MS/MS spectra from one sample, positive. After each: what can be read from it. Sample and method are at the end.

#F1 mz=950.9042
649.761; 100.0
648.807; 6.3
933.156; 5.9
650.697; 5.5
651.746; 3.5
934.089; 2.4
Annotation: Best ion formula, uncertain: C60H118NO6+. What was isolated is the M+2 isotope of that ion. tR 72.5 min.

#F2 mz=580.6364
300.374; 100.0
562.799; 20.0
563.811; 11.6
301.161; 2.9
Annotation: Ion formula C39H82NO+; adduct and structure open. This scan alone may not settle the call. tR 72.6 min.

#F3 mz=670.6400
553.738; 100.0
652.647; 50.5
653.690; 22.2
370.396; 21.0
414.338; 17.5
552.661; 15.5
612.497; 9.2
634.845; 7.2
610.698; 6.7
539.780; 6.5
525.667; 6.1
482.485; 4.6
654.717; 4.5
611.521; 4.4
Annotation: Reads as inorganic or metal-containing ion. This scan alone may not settle the call. Estimated probability 0.76. tR 72.6 min.

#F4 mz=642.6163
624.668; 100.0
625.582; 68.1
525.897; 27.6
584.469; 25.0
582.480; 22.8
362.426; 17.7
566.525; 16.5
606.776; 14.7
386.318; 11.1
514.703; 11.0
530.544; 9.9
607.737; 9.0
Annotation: Best ion formula, uncertain: C43H80NO2+. This scan alone may not settle the call. tR 72.7 min.

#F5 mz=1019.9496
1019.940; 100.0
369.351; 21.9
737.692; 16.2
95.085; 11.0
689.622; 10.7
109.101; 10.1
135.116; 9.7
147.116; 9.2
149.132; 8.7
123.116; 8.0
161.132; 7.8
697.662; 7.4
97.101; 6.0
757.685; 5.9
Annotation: Fragments with one fitting formula: 161.132 C12H17+, 135.116 C10H15+, 123.116 C9H15+, 109.101 C8H13+, 97.101 C7H13+, 95.085 C7H11+. No formula scored well. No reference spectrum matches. tR 72.8 min.

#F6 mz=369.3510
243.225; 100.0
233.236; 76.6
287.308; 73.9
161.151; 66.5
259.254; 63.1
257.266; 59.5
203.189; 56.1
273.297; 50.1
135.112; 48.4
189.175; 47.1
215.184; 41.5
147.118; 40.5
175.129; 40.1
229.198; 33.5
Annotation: Ion formula C27H45+; adduct and structure open. This scan alone may not settle the call. Some main peaks are unassigned, so the spectrum may be mixed. tR 72.8 min.

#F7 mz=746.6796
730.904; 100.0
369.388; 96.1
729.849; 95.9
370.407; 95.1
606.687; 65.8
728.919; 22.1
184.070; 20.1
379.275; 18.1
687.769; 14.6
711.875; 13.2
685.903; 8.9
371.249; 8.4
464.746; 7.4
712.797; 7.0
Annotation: Best ion formula, uncertain: C51H88NO2+. This scan alone may not settle the call. tR 73.0 min.

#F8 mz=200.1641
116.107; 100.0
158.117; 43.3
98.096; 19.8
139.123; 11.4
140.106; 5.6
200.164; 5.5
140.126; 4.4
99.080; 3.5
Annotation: C11H22NO2+; most likely C11H21NO2 as [M+H]+. No structure assigned. Estimated probability 0.74. tR 73.0 min.
Annotated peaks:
- m/z 200.164 C11H22NO2+ (precursor)
- m/z 158.117 C8H16NO2+ (C3H6 lost)
- m/z 140.106 C8H14NO+ (C3H8O lost)
- m/z 116.107 C6H14NO+ (C5H8O lost)
- m/z 98.096 C6H12N+

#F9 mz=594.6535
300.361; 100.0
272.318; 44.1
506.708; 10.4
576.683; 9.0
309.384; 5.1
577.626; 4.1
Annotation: Ion formula C40H84NO+; adduct and structure open. This scan alone may not settle the call. tR 73.1 min.

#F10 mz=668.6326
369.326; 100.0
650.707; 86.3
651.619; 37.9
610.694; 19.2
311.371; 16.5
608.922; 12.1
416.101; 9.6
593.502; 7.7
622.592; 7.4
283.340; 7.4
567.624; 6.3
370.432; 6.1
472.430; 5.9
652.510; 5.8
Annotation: Best ion formula, uncertain: C45H82NO2+. This scan alone may not settle the call. tR 73.1 min.

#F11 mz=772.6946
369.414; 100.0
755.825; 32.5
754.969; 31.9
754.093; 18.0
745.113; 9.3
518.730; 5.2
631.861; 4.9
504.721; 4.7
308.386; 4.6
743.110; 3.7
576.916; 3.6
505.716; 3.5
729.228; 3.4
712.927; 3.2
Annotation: Best ion formula, uncertain: C53H90NO2+. This scan alone may not settle the call. Some main peaks are unassigned, so the spectrum may be mixed. tR 73.1 min.

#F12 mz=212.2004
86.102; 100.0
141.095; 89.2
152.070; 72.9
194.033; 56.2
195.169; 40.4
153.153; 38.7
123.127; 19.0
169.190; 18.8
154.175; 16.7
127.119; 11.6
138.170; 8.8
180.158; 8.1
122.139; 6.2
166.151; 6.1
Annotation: Best ion formula, uncertain: C13H26NO+. Some main peaks are unassigned, so the spectrum may be mixed. tR 73.1 min.

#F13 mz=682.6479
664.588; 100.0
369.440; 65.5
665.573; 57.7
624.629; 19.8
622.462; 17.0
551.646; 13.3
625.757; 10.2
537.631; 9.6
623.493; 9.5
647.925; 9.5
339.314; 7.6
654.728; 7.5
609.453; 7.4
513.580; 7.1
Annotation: Best ion formula, uncertain: C46H84NO2+. This scan alone may not settle the call. tR 73.1 min.

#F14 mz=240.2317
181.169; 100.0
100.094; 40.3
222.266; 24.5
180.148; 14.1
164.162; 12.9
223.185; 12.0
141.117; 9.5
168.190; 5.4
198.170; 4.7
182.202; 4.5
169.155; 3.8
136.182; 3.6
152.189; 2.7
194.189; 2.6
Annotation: Best ion formula, uncertain: C15H30NO+. This scan alone may not settle the call. Some main peaks are unassigned, so the spectrum may be mixed. tR 73.2 min.

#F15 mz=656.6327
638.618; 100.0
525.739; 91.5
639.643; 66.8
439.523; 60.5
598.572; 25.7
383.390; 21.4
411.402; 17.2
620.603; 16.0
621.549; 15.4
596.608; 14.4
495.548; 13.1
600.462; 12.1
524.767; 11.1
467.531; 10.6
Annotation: Best ion formula, uncertain: C44H82NO2+. This scan alone may not settle the call. tR 73.2 min.

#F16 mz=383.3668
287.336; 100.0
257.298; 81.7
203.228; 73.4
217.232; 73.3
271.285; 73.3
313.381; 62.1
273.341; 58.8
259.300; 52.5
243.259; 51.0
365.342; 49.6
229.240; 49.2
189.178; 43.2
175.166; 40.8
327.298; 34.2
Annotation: Ion formula C28H47+; adduct and structure open. This scan alone may not settle the call. Some main peaks are unassigned, so the spectrum may be mixed. tR 73.2 min.

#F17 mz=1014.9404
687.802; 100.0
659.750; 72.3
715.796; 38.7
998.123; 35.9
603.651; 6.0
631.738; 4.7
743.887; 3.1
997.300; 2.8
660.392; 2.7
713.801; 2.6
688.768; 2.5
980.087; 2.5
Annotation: Best ion formula, uncertain: C65H124NO6+. tR 73.3 min.

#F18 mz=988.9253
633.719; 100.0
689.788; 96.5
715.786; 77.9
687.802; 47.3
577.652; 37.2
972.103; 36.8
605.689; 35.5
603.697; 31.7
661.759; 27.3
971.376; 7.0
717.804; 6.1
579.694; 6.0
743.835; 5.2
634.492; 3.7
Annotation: Ion formula C63H122NO6+; adduct and structure open. This scan alone may not settle the call. Estimated probability 0.90. tR 73.3 min.
Annotated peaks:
- m/z 743.835 C53H107+
- m/z 689.788 C49H101+
- m/z 661.759 C47H97+
- m/z 605.689 C43H89+

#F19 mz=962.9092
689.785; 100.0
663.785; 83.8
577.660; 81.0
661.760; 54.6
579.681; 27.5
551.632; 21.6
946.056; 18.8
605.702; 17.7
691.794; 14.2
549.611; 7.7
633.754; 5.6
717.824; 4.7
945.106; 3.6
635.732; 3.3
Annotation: Best ion formula, uncertain: C61H120NO6+. tR 73.3 min.
Annotated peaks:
- m/z 717.824 C51H105+
- m/z 689.785 C49H101+
- m/z 661.760 C47H97+
- m/z 577.660 C41H85+

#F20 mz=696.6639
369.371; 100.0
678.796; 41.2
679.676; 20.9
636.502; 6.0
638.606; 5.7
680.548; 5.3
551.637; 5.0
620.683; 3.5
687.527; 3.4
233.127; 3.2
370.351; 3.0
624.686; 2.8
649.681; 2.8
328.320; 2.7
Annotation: Best ion formula, uncertain: C47H86NO2+. This scan alone may not settle the call. Estimated probability 0.81. tR 73.5 min.
Annotated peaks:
- m/z 369.371 C24H49O2+

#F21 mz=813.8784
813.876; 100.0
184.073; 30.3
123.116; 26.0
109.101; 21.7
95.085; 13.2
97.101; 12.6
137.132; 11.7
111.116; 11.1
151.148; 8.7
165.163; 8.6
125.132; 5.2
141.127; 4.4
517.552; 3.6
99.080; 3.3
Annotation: Fragments with one fitting formula: 151.148 C11H19+, 125.132 C9H17+, 123.116 C9H15+, 111.116 C8H15+, 109.101 C8H13+, 97.101 C7H13+, 95.085 C7H11+. No formula scored well. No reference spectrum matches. tR 73.6 min.

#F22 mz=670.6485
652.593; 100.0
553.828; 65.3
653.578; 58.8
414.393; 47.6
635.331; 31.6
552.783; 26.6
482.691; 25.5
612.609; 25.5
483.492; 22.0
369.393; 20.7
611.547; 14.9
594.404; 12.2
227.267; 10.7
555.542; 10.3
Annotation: Best ion formula, uncertain: C45H84NO2+. This scan alone may not settle the call. tR 73.7 min.

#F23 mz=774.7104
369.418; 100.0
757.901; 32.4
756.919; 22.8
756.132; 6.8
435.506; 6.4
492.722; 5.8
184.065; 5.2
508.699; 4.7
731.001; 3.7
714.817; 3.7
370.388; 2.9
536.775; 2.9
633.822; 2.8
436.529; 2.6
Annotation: Best ion formula, uncertain: C53H92NO2+. This scan alone may not settle the call. tR 73.7 min.

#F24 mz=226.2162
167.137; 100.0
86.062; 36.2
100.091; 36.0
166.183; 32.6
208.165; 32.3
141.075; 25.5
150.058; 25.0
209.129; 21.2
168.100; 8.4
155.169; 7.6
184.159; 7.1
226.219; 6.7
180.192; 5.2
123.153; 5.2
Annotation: Best ion formula, uncertain: C14H28NO+. This scan alone may not settle the call. Some main peaks are unassigned, so the spectrum may be mixed. tR 73.7 min.

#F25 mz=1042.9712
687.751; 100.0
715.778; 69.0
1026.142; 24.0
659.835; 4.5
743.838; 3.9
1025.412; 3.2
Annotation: Best ion formula, uncertain: C67H128NO6+. This scan alone may not settle the call. tR 73.8 min.

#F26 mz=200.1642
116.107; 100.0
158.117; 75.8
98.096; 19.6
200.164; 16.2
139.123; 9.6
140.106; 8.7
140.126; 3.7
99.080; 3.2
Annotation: C11H22NO2+; most likely C11H21NO2 as [M+H]+. No structure assigned. Estimated probability 0.74. tR 74.0 min.
Annotated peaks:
- m/z 200.164 C11H22NO2+ (precursor)
- m/z 158.117 C8H16NO2+ (C3H6 lost)
- m/z 140.106 C8H14NO+ (C3H8O lost)
- m/z 116.107 C6H14NO+ (C5H8O lost)
- m/z 98.096 C6H12N+

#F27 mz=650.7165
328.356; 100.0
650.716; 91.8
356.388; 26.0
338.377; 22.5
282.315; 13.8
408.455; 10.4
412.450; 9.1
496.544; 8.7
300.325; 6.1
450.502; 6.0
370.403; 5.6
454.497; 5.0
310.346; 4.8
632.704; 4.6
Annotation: Best ion formula, uncertain: C44H92NO+. Estimated probability 0.68. tR 74.1 min.
Annotated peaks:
- m/z 650.716 C44H92NO+ (precursor)
- m/z 632.704 C44H90N+ (H2O lost)
- m/z 496.544 C33H70NO+
- m/z 454.497 C30H64NO+
- m/z 450.502 C31H64N+
- m/z 412.450 C27H58NO+
- m/z 408.455 C28H58N+
- m/z 370.403 C24H52NO+
- m/z 356.388 C23H50NO+
- m/z 338.377 C23H48N+
- m/z 328.356 C21H46NO+
- m/z 310.346 C21H44N+
- m/z 300.325 C19H42NO+
- m/z 282.315 C19H40N+

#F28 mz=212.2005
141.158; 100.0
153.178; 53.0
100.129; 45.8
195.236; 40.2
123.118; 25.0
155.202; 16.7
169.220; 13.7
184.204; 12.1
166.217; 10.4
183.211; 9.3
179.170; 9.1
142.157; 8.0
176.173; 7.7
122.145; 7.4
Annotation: Best ion formula, uncertain: C13H26NO+. This scan alone may not settle the call. Some main peaks are unassigned, so the spectrum may be mixed. tR 74.2 min.

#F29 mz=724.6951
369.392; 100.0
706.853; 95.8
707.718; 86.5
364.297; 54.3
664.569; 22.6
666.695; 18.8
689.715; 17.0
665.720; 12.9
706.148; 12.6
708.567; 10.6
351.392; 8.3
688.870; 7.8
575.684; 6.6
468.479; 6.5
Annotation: Best ion formula, uncertain: C49H90NO2+. tR 74.3 min.

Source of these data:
Organism or sample type: Homo sapiens
Mass spectrometer: LTQ Orbitrap Velos
Study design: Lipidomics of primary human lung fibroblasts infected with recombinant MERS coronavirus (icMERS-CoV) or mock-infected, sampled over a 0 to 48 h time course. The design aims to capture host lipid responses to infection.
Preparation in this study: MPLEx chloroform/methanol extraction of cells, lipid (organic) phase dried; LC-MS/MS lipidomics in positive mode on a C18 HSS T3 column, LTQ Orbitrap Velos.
Material: primary lung fibroblasts
Method: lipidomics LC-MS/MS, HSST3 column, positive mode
Treatment: icMERS-CoV infection
Time: 36 h
Data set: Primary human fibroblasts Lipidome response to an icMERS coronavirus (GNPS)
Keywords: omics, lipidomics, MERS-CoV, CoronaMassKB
